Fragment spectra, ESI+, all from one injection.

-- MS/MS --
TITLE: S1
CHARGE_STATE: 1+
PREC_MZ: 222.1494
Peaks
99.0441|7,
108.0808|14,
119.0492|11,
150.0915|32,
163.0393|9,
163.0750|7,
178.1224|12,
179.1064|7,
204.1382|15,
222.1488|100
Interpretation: Fragments with one fitting formula: 150.0915 C9H12NO+, 108.0808 C7H10N+. Retention time: 3.6 min.

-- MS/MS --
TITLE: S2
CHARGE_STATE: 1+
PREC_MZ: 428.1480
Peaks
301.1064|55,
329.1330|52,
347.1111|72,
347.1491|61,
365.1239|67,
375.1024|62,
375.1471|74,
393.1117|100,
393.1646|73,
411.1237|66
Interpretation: Reads as metal adduct ion. Estimated probability 0.69. Retention time: 3.7 min.

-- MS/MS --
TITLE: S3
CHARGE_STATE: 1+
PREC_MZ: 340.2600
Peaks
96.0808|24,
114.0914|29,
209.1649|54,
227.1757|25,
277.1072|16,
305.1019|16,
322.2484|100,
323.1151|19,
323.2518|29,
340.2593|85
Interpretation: Fragments with one fitting formula: 114.0914 C6H12NO+, 96.0808 C6H10N+. Retention time: 3.8 min.

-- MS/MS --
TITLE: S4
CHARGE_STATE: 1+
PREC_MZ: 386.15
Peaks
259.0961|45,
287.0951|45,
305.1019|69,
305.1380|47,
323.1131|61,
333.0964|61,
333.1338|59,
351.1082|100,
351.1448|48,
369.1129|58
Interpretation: Unknown. Retention time: 3.2 min.

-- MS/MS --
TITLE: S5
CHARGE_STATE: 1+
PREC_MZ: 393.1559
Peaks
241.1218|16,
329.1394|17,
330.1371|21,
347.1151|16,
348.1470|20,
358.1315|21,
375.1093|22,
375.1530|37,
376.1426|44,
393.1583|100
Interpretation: Unknown. Retention time: 3.5 min.

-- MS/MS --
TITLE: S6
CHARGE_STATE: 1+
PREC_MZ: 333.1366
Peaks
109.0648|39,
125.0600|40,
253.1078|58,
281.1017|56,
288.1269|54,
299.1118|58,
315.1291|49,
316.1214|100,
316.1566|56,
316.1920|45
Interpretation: Fragments with one fitting formula: 125.0600 C7H9O2+. Retention time: 3.2 min.

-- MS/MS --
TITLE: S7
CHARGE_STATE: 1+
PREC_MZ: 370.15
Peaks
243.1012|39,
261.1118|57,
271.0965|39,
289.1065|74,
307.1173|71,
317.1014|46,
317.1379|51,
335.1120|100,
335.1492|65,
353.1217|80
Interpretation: No confident match or formula. Retention time: 3.7 min.

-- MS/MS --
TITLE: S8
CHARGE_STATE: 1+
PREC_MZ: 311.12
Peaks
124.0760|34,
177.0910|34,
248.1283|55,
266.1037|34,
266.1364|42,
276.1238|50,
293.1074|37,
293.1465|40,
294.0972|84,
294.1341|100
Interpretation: Fragments with one fitting formula: 124.0760 C7H10NO+. Retention time: 3.4 min.

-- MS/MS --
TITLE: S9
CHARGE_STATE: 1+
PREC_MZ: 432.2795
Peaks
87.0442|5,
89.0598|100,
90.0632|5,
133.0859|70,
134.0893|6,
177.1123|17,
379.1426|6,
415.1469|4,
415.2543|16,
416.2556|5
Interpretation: Fragments with one fitting formula: 89.0598 C4H9O2+, 87.0442 C4H7O2+. Retention time: 3.7 min.

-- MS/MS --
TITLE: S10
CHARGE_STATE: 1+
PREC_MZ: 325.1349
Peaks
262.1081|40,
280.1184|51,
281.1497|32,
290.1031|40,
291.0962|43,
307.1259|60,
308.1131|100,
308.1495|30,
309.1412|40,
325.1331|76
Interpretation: No confident match or formula. Retention time: 3.3 min.

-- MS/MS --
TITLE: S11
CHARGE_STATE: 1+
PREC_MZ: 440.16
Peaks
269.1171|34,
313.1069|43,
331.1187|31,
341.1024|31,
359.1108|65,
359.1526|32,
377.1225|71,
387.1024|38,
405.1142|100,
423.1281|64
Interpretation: Not annotated. Retention time: 3.3 min.

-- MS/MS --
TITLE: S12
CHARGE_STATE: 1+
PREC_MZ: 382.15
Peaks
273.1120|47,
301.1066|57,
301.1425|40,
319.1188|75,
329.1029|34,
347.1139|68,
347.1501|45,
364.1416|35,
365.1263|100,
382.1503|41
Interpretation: Reads as calcium adduct ion (CaC14H30O9+). Estimated probability 0.55. Retention time: 3.6 min.

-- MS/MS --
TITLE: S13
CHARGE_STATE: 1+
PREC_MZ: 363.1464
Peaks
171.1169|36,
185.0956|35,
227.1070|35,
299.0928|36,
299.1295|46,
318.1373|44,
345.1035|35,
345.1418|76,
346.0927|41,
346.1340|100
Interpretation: Fragments with one fitting formula: 171.1169 C13H15+. Retention time: 3.3 min.

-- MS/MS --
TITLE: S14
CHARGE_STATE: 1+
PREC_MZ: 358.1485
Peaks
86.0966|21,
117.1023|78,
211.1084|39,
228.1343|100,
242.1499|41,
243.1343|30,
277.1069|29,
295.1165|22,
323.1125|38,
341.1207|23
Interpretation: Fragments with one fitting formula: 117.1023 C5H13N2O+, 86.0966 C5H12N+. Retention time: 3.5 min.

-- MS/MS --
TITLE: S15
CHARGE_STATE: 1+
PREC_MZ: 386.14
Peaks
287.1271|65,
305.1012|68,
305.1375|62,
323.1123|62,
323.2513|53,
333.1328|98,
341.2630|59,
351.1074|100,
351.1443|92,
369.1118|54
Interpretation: Reads as metal adduct ion. Estimated probability 0.72. Retention time: 3.8 min.

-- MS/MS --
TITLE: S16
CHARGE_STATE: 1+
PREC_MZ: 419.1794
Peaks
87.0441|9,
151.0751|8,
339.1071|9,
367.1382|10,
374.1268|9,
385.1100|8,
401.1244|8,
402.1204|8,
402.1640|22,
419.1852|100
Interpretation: Fragments with one fitting formula: 87.0441 C4H7O2+. Retention time: 3.7 min.

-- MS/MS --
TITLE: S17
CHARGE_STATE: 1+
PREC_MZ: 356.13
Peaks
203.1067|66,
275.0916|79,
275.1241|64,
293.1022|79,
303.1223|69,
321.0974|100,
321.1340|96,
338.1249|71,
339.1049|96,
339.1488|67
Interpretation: Reads as metal adduct ion. Estimated probability 0.65. Retention time: 3.4 min.

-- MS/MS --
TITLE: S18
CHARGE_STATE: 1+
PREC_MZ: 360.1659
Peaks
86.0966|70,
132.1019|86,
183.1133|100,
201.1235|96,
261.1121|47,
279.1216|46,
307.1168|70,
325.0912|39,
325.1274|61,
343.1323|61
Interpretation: Fragments with one fitting formula: 86.0966 C5H12N+. Retention time: 3.4 min.

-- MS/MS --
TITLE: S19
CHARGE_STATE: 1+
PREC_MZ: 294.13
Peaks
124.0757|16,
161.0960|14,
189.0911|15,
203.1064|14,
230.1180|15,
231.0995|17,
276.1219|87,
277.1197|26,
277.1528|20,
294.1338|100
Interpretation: No confident match or formula. Retention time: 3.7 min.

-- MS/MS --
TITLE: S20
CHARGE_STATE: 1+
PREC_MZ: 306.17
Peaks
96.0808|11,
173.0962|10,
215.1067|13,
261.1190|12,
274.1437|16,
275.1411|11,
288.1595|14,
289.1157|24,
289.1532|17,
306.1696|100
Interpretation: Fragments with one fitting formula: 96.0808 C6H10N+. Retention time: 3.7 min.

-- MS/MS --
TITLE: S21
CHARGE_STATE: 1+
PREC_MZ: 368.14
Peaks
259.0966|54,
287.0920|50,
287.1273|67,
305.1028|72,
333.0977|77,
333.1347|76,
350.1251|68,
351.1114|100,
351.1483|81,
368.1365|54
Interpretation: No annotation. Retention time: 3.2 min.

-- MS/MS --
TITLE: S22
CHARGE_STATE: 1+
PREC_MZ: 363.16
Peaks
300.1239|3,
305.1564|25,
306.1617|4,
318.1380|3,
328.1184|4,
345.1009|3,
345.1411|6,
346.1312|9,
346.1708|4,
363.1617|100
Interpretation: Unknown. Retention time: 3.4 min.

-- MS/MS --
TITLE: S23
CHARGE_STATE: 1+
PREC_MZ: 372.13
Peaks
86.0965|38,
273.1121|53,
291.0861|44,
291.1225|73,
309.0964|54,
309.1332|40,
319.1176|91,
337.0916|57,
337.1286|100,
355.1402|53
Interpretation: Fragments with one fitting formula: 86.0965 C5H12N+. Retention time: 3.4 min.

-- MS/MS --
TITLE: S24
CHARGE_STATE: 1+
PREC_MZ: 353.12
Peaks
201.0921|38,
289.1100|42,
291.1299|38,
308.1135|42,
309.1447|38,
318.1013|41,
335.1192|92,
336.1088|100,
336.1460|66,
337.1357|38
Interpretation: Unknown. Retention time: 3.2 min.

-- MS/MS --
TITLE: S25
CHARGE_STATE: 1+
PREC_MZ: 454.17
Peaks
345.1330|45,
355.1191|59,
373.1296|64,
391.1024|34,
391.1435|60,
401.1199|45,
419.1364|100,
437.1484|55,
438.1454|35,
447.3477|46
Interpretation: Unknown. Retention time: 3.4 min.

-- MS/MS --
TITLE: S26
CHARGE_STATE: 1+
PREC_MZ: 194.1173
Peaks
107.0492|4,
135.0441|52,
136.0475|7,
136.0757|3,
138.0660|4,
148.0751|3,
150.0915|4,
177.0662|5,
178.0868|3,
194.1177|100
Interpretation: Fragments with one fitting formula: 150.0915 C9H12NO+, 138.0660 C6H8N3O+, 107.0492 C7H7O+. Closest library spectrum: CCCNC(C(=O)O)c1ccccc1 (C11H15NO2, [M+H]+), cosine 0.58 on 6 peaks; too weak to name it. Retention time: 3.2 min.

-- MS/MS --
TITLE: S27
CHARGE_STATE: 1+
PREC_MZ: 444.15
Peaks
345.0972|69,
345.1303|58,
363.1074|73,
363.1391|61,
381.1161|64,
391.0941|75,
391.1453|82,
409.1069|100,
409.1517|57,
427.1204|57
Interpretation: No confident match or formula. Retention time: 3.2 min.

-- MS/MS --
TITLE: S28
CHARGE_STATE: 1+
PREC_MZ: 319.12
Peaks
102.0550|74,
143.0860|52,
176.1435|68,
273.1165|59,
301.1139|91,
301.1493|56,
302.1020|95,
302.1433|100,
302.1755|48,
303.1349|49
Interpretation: Fragments with one fitting formula: 143.0860 C11H11+, 102.0550 C4H8NO2+. Retention time: 3.3 min.

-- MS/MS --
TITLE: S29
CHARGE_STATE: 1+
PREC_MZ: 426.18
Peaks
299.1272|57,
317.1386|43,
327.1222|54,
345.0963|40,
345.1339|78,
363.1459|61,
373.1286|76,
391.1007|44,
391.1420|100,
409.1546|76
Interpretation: Not annotated. Retention time: 3.7 min.

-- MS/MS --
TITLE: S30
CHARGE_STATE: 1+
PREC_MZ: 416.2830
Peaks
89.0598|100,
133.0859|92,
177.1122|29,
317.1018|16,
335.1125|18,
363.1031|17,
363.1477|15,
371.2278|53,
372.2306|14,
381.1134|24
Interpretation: Fragments with one fitting formula: 89.0598 C4H9O2+. Retention time: 3.6 min.

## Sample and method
Source given for the study: environmental samples
Acquired on: Q Exactive
Preparation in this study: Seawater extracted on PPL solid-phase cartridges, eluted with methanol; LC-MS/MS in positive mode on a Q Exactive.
Material: seawater dissolved organic matter
Extract: PPL solid-phase extraction
Method: positive mode
Dataset: Marine DOM Hawaii K-Bay Survey
